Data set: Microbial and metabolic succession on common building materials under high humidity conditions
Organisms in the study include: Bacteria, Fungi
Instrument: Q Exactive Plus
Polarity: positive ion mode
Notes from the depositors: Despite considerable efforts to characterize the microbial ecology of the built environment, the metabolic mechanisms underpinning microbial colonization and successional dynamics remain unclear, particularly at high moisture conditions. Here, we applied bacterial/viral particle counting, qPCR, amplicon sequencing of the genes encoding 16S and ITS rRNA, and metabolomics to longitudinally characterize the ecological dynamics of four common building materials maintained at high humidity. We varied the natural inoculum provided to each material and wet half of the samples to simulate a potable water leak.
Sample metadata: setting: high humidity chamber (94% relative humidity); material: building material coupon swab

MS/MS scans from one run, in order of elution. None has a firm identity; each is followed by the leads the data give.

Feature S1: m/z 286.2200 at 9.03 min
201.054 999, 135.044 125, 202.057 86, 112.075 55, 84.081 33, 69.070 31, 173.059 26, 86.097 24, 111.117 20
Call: Best ion formula, uncertain: C12H32NO6+. Another ion of the same compound would help confirm this. Much of the strong signal is not assigned to this ion.

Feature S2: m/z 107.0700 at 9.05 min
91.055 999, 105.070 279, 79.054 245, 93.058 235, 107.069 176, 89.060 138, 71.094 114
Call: Ion formula C4H11O3+; adduct and structure open. Much of the strong signal is not assigned to this ion.

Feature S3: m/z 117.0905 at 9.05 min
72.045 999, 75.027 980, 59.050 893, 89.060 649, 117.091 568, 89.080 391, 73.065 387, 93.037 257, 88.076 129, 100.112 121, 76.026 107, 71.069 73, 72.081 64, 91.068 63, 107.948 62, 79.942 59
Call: Ion formula C6H13O2+; adduct and structure open. May be an in-source fragment. Much of the strong signal is not assigned to this ion.

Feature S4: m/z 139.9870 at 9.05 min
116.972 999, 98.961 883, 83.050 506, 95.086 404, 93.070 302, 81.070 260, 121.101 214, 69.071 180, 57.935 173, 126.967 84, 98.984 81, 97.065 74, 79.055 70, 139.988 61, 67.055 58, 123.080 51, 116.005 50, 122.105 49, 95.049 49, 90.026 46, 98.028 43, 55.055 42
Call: Unassigned.

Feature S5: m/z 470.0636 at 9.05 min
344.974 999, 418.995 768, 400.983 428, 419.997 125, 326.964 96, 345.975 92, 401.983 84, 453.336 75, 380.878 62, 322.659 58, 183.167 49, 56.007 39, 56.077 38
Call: Reads as inorganic or metal-containing ion. Confidence 0.80.

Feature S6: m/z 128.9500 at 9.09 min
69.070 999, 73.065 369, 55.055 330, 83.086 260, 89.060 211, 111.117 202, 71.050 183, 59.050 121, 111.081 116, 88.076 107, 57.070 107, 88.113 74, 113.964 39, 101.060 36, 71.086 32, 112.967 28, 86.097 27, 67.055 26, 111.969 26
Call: Not annotated.

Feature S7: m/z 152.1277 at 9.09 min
73.065 999 [C4H9O+ (loss of C2H9NO2)], 89.060 488 [C4H9O2+ (loss of C2H9NO)], 135.101 358 [C6H15O3+ (loss of NH3)], 88.005 203, 115.964 164, 117.091 163 [C6H13O2+ (loss of H2O + NH3)], 59.050 153 [C3H7O+ (loss of C3H11NO2)], 97.010 101, 133.974 90, 89.002 78, 100.014 74, 117.960 48, 93.070 45, 98.007 42, 74.069 36, 138.980 35, 125.060 35, 111.045 34, 111.969 21, 135.970 21, 90.064 20, 107.086 20
Call: [M+NH4]+ of C6H14O3; best candidate, uncertain: 2-(2-Ethoxyethoxy)ethanol, CCOCCOCCO. Likely class: Organooxygen compounds. Confidence 0.65.
Chance of each structure for C6H14O3 [M+NH4]+: 2-(2-Ethoxyethoxy)ethanol, CCOCCOCCO, p=65% | other, p=35%

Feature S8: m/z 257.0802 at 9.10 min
257.080 999 [C15H13O4+ precursor], 153.018 366 [C7H5O4+], 131.049 269 [C9H7O+], 239.109 138, 163.075 126, 105.034 75 [C7H5O+ benzoyl], 89.060 41, 178.199 41, 151.039 41 [C8H7O3+], 192.031 35, 83.086 34, 52.028 28
Call: [M+H]+ of C15H12O4, probably Pinocembrin, O=C1CC(c2ccccc2)Oc2cc(O)cc(O)c21. Likely class: Flavonoids. Confidence 0.77.
Chance of each structure for C15H12O4 [M+H]+: Pinocembrin, O=C1CC(c2ccccc2)Oc2cc(O)cc(O)c21, p=77% | Pinocembrin chalcone, O=C(C=Cc1ccccc1)c1c(O)cc(O)cc1O, p=6% | other, p=17%

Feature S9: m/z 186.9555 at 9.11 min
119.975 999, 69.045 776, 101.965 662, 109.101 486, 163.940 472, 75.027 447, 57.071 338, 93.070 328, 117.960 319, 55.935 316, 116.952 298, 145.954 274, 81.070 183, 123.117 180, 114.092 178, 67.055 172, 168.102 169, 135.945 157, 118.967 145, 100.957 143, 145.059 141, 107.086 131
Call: Reads as inorganic or metal-containing ion. This scan alone may not settle the call. Confidence 0.78.

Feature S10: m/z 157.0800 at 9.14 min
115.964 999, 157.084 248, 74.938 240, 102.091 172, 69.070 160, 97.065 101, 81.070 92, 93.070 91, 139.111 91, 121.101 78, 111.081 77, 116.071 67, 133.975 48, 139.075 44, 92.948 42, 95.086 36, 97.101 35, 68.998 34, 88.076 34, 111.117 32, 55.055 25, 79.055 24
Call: Small ions: 93.070 C7H9+, 81.070 C6H9+, 69.070 C5H9+.

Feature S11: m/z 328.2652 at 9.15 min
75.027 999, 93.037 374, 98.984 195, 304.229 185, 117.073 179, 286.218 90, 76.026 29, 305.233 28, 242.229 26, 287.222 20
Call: Tentative formulas, best first: C19H38NOS+ (score 0.12, explains 61%).

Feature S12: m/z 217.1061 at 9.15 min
155.070 999 [C8H11O3+ (loss of C2H6O2)], 69.070 848 [C5H9+], 173.080 808 [C8H13O4+ (loss of C2H4O)], 217.105 793 [C10H17O5+ precursor], 111.117 571 [C8H15+], 111.044 455 [C6H7O2+], 89.060 303 [C4H9O2+], 83.050 168 [C5H7O+], 101.060 131 [C5H9O2+], 199.097 91 [C10H15O4+ (loss of H2O)], 129.128 52 [C8H17O+ (loss of C2O4)], 57.070 52 [C4H9+], 73.065 47 [C4H9O+], 129.070 46, 174.084 39, 128.950 39, 83.086 39, 55.055 36, 71.050 35, 156.073 35, 95.086 34, 157.966 30
Call: Likely formula C10H16O5 ([M+H]+, ion C10H17O5+). Confidence 0.86.
Chance of each structure: Lactone G (AA-DEG), O=C1CCCCC(=O)OCCOCCO1 as [M+H]+, p=30% | bis(2-hydroxyethyl) hexanedioate, O=C(CCCCC(=O)OCCO)OCCO as [M+H-H2O]+, p=10% | 6-[2-(2-hydroxyethoxy)ethoxy]-6-oxohexanoic acid, O=C(O)CCCCC(=O)OCCOCCO as [M+H-H2O]+, p=3% | other, p=57%

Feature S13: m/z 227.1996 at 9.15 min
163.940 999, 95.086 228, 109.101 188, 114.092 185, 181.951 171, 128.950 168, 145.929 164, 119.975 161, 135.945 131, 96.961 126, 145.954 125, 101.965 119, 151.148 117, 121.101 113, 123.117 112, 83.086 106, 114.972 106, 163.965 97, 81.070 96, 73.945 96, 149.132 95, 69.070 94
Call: Best ion formula, uncertain: C14H27O2+. Much of the strong signal is not assigned to this ion.

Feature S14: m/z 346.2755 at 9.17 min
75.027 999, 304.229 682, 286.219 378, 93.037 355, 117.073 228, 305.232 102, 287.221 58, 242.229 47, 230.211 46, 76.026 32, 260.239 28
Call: Tentative formulas, best first: C19H40NO2S+ (score 0.11, explains 82%). Neutral losses: C3H6 to 304.229.

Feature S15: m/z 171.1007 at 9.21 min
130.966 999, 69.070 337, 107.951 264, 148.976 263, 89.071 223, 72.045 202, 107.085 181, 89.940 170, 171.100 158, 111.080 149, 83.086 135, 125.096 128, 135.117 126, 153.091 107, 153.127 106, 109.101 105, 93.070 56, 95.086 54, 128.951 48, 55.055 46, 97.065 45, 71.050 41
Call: Ion formula C9H15O3+; adduct and structure open. This scan alone may not settle the call. Much of the strong signal is not assigned to this ion.
